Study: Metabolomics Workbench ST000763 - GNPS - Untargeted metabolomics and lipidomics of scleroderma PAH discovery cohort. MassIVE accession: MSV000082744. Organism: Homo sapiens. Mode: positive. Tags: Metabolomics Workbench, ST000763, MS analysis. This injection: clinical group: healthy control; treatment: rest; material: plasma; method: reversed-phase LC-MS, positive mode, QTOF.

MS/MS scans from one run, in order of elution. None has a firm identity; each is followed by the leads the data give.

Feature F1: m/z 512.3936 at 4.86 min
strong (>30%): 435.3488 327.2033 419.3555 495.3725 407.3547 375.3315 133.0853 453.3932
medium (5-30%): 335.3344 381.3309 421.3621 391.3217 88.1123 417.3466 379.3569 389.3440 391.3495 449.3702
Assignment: Ion formula C29H54NO6+; adduct and structure open. This scan alone may not settle the call.
Annotated peaks: 327.2033 C17H29NO5+•; 379.3569 C25H47O2+; 389.3440 C26H45O2+; 391.3217 C25H43O3+; 407.3547 C26H47O3+; 435.3488 C27H47O4+ loss of C2H7NO2; 453.3932 C28H53O4+ loss of CHNO2

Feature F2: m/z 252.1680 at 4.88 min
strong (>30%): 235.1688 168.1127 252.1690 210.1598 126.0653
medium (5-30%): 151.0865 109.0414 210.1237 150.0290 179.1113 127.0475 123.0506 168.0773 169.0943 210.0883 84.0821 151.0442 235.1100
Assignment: Unassigned.

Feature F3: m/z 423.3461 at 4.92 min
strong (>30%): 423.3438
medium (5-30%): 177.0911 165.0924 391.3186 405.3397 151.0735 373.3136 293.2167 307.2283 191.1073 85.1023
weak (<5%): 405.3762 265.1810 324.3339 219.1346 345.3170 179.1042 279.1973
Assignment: Unknown.
